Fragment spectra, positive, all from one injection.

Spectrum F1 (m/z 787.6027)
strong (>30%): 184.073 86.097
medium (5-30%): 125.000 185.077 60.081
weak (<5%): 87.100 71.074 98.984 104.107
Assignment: Composition C44H85NO8P+; not identified further. Likely class: Glycerophospholipids. What was isolated is the M+1 isotope of that ion. RT 8.9 min.

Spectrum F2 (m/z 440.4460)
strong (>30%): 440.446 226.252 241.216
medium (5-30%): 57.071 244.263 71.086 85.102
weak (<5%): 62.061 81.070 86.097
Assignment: Ion C28H58NO2+, likely [M+H]+ of C28H57NO2; structure open. Likely class: Fatty Acyls. RT 8.0 min.
Peak assignments: m/z 57.071 C4H9+ | m/z 62.061 C2H8NO+ | m/z 71.086 C5H11+ | m/z 81.070 C6H9+ | m/z 85.102 C6H13+ | m/z 86.097 C5H12N+ | m/z 241.216 C15H29O2+ | m/z 244.263 C15H34NO+ | m/z 440.446 precursor

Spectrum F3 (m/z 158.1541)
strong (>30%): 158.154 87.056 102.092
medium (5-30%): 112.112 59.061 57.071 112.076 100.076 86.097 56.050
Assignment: Ion C9H20NO+, likely [M+H]+ of C9H19NO; structure open. RT 10.2 min.
Peak assignments: m/z 56.050 C3H6N+ | m/z 57.071 C4H9+ | m/z 86.097 C5H12N+ (C4H8O lost) | m/z 100.076 C5H10NO+ (C4H10 lost) | m/z 102.092 C5H12NO+ (C4H8 lost) | m/z 112.112 C7H14N+ (C2H6O lost) | m/z 158.154 precursor

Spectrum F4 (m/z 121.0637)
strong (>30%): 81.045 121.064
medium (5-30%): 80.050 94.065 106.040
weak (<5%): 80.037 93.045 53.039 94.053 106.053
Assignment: By mass alone: 81.045 C4H5N2+, 80.050 C5H6N+. RT 12.0 min.

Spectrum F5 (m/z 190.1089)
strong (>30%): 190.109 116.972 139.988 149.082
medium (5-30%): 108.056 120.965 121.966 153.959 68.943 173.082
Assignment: Composition C9H12N5+; not identified further. A better scan would help confirm this. RT 12.1 min.

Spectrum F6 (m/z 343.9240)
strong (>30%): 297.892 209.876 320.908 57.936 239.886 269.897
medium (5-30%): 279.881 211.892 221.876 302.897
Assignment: Reads as inorganic or metal-containing ion. RT 12.1 min.

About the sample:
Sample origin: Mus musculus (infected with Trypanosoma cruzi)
MS platform: Q Exactive
Material: blood plasma
Latitude and longitude as deposited: 35.19 N, 97.44 W
Method: polar C18, positive mode, Q Exactive
Extract: methanol (100%)
Treatment: vehicle
Health: chronic Chagas disease
Data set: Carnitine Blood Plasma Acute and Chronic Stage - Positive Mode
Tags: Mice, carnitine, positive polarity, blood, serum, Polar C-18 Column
